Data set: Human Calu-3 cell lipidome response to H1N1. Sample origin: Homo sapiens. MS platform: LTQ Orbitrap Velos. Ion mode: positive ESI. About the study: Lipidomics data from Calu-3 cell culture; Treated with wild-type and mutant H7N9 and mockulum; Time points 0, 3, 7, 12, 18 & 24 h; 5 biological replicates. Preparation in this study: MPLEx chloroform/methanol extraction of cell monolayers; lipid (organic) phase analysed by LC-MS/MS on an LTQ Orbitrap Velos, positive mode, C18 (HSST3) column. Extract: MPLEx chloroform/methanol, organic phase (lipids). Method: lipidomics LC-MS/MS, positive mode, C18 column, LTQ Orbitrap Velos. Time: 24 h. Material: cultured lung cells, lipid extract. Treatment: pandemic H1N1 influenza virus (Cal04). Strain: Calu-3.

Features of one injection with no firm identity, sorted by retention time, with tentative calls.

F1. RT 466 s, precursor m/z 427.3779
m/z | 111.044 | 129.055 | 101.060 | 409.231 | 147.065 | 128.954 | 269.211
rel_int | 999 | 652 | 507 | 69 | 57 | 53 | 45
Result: Likely formula C26H50O4 ([M+H]+, ion C26H51O4+). Likely class: Fatty Acyls.
Chance of each structure for C26H50O4 [M+H]+: bis(8-methylnonyl) hexanedioate, CC(C)CCCCCCCOC(=O)CCCCC(=O)OCCCCCCCC(C)C (21%); didecyl hexanedioate, CCCCCCCCCCOC(=O)CCCCC(=O)OCCCCCCCCCC (8%); bis(5-methyl-2-propan-2-ylhexyl) hexanedioate, CC(C)CCC(COC(=O)CCCCC(=O)OCC(CCC(C)C)C(C)C)C(C)C (3%); something else (68%)
Peaks: m/z 269.211 C16H29O3+; m/z 147.065 C6H11O4+; m/z 129.055 C6H9O3+; m/z 111.044 C6H7O2+; m/z 101.060 C5H9O2+

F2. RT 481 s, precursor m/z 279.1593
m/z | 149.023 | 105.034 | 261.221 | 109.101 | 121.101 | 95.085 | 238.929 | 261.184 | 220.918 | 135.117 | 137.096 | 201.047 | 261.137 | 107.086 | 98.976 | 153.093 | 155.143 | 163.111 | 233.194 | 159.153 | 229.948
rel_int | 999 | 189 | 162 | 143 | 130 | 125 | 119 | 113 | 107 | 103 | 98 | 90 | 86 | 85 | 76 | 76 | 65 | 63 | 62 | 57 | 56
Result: Likely formula C16H22O4 ([M+H]+, ion C16H23O4+).
Chance of each structure for C16H22O4 [M+H]+: Dibutyl phthalate, CCCCOC(=O)c1ccccc1C(=O)OCCCC (9%); Diisobutyl phthalate, CC(C)COC(=O)c1ccccc1C(=O)OCC(C)C (4%); something else (87%)
Peaks: m/z 163.111 C11H15O+; m/z 155.143 C10H19O+; m/z 149.023 C8H5O3+; m/z 137.096 C9H13O+; m/z 135.117 C10H15+; m/z 121.101 C9H13+; m/z 109.101 C8H13+; m/z 107.086 C8H11+; m/z 105.034 C7H5O+; m/z 95.085 C7H11+

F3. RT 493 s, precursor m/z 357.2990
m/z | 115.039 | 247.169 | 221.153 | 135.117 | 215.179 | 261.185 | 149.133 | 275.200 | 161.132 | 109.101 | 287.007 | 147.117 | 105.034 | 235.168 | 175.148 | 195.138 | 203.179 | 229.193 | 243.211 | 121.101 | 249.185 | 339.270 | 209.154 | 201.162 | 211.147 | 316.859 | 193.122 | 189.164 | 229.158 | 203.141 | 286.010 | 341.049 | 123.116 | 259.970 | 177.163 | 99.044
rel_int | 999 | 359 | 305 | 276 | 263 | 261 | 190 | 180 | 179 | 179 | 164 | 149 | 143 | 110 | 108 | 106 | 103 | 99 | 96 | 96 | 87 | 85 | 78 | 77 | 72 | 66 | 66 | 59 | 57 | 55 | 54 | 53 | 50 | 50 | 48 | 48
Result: Likely formula C21H40O4 ([M+H]+, ion C21H41O4+). A better scan would help confirm this.
Peaks: m/z 243.211 C18H27+; m/z 195.138 C12H19O2+; m/z 193.122 C12H17O2+; m/z 189.164 C14H21+; m/z 177.163 C13H21+; m/z 175.148 C13H19+; m/z 161.132 C12H17+; m/z 149.133 C11H17+; m/z 147.117 C11H15+; m/z 135.117 C10H15+; m/z 123.116 C9H15+; m/z 121.101 C9H13+; m/z 115.039 C5H7O3+; m/z 109.101 C8H13+; m/z 105.034 C7H5O+; m/z 99.044 C5H7O2+

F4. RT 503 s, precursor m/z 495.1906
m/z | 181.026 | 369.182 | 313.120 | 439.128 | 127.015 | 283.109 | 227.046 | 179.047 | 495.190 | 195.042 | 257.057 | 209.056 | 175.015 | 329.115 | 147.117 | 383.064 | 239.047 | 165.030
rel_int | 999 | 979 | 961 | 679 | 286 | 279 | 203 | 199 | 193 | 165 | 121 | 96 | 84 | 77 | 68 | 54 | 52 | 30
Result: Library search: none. Formula candidates: C21H37O9P2+ 0.58. If right, neutral C21H36O9P2, [M+H]+. Under C21H37O9P2+: fragments: 439.128 C17H29O9P2+, 383.064 C13H21O9P2+, 369.182 C19H30O5P+, 329.115 C15H22O6P+, 313.120 C15H22O5P+, 283.109 C14H20O4P+, 257.057 C11H14O5P+, 239.047 C11H12O4P+, 227.046 C10H12O4P+, 209.056 C7H14O5P+, 195.042 C6H12O5P+, 181.026 C5H10O5P+, 179.047 C6H12O4P+, 175.015 C6H8O4P+, 147.117 C11H15+, 127.015 C2H8O4P+. Neutral losses: C4H8 to 439.128.

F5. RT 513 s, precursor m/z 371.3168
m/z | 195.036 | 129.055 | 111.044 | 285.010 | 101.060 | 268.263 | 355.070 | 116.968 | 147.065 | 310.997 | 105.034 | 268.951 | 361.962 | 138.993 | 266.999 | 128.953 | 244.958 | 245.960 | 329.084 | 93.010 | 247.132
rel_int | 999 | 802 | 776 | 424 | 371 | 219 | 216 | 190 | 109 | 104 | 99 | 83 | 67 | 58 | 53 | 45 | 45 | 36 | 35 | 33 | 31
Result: Ion formula C22H43O4+; adduct and structure open.

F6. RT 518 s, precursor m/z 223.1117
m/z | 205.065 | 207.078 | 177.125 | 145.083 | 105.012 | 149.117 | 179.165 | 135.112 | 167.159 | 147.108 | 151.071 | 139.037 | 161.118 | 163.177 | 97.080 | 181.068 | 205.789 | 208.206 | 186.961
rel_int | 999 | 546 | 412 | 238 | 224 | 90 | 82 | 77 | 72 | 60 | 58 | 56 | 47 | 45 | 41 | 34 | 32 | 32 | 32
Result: Ion formula C16H15O+; adduct and structure open. A better scan would help confirm this. Much of the strong signal is not assigned to this ion.

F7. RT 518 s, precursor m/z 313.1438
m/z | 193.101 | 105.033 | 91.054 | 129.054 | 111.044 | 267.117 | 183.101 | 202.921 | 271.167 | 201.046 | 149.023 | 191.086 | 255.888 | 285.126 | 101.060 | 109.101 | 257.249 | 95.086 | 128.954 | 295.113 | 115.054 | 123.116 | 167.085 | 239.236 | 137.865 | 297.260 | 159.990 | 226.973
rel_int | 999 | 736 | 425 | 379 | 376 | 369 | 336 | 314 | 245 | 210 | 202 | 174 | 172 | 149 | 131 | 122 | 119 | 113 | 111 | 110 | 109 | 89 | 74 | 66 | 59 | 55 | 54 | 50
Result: Likely formula C19H20O4 ([M+H]+, ion C19H21O4+).
Chance of each structure for C19H20O4 [M+H]+: (3-acetyloxy-1,3-diphenylpropyl) acetate, CC(=O)OC(CC(OC(C)=O)c1ccccc1)c1ccccc1 (32%); something else (68%)
Peaks: m/z 193.101 C15H13+; m/z 191.086 C15H11+; m/z 183.101 C10H15O3+; m/z 167.085 C13H11+; m/z 149.023 C8H5O3+; m/z 129.054 C6H9O3+; m/z 123.116 C9H15+; m/z 115.054 C9H7+; m/z 111.044 C6H7O2+; m/z 109.101 C8H13+; m/z 105.033 C7H5O+; m/z 101.060 C5H9O2+; m/z 95.086 C7H11+; m/z 91.054 C7H7+

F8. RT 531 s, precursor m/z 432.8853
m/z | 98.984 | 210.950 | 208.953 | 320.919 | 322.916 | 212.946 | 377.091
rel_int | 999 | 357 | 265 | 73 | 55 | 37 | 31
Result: Reads as inorganic or metal-containing ion.
